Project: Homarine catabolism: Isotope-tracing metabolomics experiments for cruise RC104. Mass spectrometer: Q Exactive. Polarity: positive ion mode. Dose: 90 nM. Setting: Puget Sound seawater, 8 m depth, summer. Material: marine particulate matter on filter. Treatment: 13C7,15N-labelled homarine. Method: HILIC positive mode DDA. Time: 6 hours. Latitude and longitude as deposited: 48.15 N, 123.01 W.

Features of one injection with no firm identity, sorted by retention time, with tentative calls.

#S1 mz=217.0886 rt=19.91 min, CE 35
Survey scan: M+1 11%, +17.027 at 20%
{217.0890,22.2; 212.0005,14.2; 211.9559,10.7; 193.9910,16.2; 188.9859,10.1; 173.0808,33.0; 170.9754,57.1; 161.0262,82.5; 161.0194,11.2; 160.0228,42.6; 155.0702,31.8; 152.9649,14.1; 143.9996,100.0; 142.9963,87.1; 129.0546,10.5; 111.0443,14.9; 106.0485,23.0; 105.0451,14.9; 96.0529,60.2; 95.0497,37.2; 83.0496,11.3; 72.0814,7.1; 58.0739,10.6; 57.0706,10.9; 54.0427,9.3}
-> Neutral losses: C4H8 to 161.0262. Fragments with one fitting formula: 155.0702 C8H11O3+, 129.0546 C6H9O3+, 111.0443 C6H7O2+, 95.0497 C6H7O+, 83.0496 C5H7O+. Formula: undetermined. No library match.

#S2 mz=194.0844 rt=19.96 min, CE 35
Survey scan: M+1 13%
{194.0845,100.0 [C7H16NO3S+ (precursor)]; 149.0599,2.8; 147.0805,3.6; 141.0215,4.5; 135.0441,26.5; 123.0112,23.4 [C3H7O3S+]; 72.0814,73.8 [C4H10N+]; 71.0737,6.9; 59.0498,2.8; 58.0659,6.9 [C3H8N+]}
-> Tentative composition C7H16NO3S+. Estimated probability 0.77.

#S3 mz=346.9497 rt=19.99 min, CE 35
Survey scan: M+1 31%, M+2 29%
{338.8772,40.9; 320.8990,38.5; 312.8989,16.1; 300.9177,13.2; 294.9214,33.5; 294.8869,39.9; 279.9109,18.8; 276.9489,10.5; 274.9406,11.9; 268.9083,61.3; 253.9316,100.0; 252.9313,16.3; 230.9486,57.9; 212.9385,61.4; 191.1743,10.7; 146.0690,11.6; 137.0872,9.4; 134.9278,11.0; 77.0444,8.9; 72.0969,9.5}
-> Reads as inorganic or metal-containing ion. Estimated probability 0.80.

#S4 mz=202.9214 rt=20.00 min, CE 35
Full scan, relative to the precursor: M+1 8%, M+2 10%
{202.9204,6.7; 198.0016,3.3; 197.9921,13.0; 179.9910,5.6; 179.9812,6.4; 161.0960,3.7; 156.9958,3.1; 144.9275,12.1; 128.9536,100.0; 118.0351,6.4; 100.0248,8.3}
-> Reads as inorganic or metal-containing ion. Estimated probability 0.80.

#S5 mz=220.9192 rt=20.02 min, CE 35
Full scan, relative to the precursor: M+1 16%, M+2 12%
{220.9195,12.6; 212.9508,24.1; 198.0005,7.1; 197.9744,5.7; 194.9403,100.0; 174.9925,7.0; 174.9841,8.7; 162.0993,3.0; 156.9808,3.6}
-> Reads as inorganic or metal-containing ion. Estimated probability 0.80.

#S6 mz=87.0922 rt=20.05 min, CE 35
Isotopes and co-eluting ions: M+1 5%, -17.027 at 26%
{87.0922,21.1 [C4H11N2+ (precursor)]; 70.0658,100.0 [C4H8N+]; 58.0659,3.2; 53.0394,3.1}
-> C4H11N2+; most likely C4H10N2 as [M+H]+. No structure assigned. Estimated probability 0.85.
Chance of each structure for C4H10N2 [M+H]+: 2-methylprop-1-ene-1,1-diamine, CC(C)=C(N)N: 11% | 1-imino-2-methylpropan-2-amine, CC(C)(N)C=N: 4% | but-3-ene-1,1-diamine, C=CCC(N)N: 4% | 2-(methylideneamino)propan-2-amine, C=NC(C)(C)N: 4% | pyrrolidin-3-amine, NC1CCNC1: 3% | something else: 74%

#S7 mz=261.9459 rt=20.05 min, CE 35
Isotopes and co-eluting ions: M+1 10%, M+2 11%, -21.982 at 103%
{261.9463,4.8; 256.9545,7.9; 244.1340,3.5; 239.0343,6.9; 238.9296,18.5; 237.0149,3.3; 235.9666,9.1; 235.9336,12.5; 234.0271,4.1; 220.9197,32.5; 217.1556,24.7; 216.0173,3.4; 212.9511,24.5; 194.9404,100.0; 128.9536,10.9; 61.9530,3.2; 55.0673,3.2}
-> Reads as inorganic or metal-containing ion. Estimated probability 0.80.

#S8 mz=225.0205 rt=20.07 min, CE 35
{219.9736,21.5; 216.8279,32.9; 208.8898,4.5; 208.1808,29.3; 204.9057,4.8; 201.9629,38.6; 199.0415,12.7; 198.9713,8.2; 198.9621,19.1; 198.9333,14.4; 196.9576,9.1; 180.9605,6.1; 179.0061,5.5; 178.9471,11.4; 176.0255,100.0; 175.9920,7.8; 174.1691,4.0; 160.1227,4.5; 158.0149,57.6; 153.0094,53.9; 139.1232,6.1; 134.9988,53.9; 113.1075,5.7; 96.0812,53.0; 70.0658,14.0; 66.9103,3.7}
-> Formula: undetermined. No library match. The spectrum may be mixed.

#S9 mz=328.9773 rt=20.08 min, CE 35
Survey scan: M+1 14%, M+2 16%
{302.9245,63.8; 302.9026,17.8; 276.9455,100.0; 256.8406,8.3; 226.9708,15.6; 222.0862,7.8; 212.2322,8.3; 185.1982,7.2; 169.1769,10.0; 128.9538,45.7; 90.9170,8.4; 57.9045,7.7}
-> Reads as inorganic or metal-containing ion. Estimated probability 0.80.

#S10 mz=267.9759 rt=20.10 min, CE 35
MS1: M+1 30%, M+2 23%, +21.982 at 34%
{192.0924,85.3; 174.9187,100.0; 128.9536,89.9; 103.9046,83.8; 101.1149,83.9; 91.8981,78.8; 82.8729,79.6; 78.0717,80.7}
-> Reads as inorganic or metal-containing ion. Estimated probability 0.65.

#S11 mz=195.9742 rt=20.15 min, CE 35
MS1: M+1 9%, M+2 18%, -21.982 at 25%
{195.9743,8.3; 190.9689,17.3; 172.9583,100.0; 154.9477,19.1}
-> Reads as inorganic or metal-containing ion. Estimated probability 0.80.

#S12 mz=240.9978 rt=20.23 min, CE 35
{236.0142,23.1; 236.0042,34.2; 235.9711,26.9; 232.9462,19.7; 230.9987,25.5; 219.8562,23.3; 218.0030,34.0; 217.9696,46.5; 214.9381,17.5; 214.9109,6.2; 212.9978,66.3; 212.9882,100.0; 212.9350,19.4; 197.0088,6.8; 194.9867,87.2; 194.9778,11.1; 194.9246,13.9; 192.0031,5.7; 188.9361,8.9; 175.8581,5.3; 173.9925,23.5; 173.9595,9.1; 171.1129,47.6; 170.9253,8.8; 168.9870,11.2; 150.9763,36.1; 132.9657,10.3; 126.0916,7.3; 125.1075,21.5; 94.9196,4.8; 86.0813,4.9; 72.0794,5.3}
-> Formula: undetermined. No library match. The spectrum may be mixed.

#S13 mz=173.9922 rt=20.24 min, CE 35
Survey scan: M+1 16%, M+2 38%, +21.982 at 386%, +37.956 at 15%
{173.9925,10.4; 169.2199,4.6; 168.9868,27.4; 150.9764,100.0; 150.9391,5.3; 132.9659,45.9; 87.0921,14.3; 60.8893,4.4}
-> Reads as inorganic or metal-containing ion. Estimated probability 0.80.

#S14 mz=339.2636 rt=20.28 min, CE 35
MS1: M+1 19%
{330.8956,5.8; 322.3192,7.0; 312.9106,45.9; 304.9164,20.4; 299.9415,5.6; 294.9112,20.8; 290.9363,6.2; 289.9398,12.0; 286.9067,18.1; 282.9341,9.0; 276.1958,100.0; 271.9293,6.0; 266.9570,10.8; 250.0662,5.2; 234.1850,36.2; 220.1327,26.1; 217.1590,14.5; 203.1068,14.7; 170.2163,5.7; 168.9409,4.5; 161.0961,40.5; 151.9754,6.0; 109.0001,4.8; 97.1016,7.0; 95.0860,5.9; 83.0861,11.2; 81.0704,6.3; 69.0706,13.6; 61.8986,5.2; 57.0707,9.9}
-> Fragments with one fitting formula: 97.1016 C7H13+, 95.0860 C7H11+, 83.0861 C6H11+, 81.0704 C6H9+. Formula: undetermined. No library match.

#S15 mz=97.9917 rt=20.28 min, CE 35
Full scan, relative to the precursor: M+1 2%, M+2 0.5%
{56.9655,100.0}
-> Reads as inorganic or metal-containing ion. Estimated probability 0.80.

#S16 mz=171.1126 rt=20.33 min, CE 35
{171.1127,100.0 [C8H15N2O2+ (precursor)]; 166.9541,2.0; 148.9435,3.4; 125.1074,61.3 [C7H13N2+]; 89.0715,35.0 [C3H9N2O+]; 83.0861,7.3 [C6H11+]; 72.0451,24.6 [C3H6NO+]; 55.0549,2.6 [C4H7+]}
-> C8H15N2O2+; most likely C8H14N2O2 as [M+H]+. No structure assigned. Class: Carboxylic acids and derivatives. Estimated probability 0.83. The spectrum may be mixed.
